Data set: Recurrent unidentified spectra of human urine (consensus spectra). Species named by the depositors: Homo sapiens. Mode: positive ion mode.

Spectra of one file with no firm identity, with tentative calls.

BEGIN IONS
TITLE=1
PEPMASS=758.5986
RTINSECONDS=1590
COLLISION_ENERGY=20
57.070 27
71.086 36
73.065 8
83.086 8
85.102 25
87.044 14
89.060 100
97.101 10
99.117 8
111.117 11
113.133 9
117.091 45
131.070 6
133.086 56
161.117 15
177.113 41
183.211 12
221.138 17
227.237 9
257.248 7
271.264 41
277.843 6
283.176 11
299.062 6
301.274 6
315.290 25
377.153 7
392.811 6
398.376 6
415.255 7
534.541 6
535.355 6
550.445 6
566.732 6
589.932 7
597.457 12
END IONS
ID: Tentatively CCCCCCCCCCCCCCCCCOCCOCCOCCOCCOCCOCCOCCOCCOCCOCCOCCO or a related isomer (C39H80O12, [M+NH4]+).
Structure candidates for C39H80O12 [M+NH4]+, most likely first: CCCCCCCCCCCCCCCCCOCCOCCOCCOCCOCCOCCOCCOCCOCCOCCOCCO, p=0.51 | none of these, p=0.49

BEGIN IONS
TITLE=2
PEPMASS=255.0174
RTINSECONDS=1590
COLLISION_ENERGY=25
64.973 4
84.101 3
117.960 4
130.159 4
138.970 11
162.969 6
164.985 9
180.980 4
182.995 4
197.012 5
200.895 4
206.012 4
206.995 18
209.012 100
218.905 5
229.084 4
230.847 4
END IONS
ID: Losses from the precursor: CH2O2 to 209.012. Ranked ion formulas (unconfirmed): C7H11O8S+ (score 0.57, explains 58%); C10H8ClN2O4+ (score 0.37, explains 53%). The first would be C7H10O8S as [M+H]+. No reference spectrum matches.

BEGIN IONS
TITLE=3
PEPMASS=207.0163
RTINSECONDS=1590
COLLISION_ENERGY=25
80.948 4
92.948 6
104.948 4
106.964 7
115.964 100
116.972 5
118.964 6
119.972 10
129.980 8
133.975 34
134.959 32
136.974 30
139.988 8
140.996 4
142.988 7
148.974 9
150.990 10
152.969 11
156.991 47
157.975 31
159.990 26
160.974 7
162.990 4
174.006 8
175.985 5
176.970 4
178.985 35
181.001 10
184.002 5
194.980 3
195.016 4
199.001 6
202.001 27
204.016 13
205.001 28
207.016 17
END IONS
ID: Likely inorganic or metal-containing ion.

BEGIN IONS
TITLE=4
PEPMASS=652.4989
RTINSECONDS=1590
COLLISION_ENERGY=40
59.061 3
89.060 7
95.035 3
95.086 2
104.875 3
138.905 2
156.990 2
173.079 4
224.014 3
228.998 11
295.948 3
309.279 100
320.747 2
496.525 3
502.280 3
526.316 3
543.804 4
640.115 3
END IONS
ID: Ion C34H70NO10+, likely [M+NH4]+ of C34H66O10; structure open. This scan alone may not settle the call.
Structure candidates for C34H66O10 [M+NH4]+, most likely first: CCCCCCCCC=CCCCCCCCC(=O)OCCOCCOCCOCCOCCOCCOCCOCCO, p=0.42 | none of these, p=0.58

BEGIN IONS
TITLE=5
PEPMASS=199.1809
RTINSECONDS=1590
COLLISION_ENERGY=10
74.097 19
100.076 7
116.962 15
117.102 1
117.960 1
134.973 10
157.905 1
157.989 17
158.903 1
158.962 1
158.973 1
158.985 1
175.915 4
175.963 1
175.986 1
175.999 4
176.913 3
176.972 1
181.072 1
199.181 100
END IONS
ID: Fragments with one fitting formula: 100.076 C5H10NO+, 74.097 C4H12N+. Formula: undetermined. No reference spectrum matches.

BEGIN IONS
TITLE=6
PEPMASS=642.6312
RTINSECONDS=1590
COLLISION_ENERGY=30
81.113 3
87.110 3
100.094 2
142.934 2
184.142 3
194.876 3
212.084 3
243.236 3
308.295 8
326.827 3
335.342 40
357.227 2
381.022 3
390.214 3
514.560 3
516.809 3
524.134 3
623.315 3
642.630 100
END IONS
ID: Ion C42H80N3O+, likely [M]+ of C42H80N3O; structure open. This scan alone may not settle the call.
Structure candidates for C42H80N3O [M]+, most likely first: CCCCCCCCC=CCCCCCCCCC1=NCC[N+]1(C)CCNC(=O)CCCCCCCC=CCCCCCCCC, p=0.29 | CCCCCCCCC=CCCCCCCCC(=O)NCC[N+]1(CC)CCN=C1CCCCCCCC=CCCCCCCCC, p=0.21 | none of these, p=0.50

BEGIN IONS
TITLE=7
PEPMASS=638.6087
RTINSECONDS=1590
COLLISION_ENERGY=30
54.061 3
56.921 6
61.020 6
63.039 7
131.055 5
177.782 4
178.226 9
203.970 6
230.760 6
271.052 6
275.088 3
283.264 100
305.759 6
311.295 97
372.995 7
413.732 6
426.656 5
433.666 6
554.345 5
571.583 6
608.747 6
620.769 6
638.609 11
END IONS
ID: Peaks explained: 311.295 C20H39O2+, 283.264 C18H35O2+. Tentative composition C40H80NO4+.

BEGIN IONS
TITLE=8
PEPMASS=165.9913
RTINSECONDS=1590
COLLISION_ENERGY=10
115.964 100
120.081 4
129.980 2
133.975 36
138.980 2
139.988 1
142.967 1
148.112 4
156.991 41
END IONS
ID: Likely inorganic or metal-containing ion.
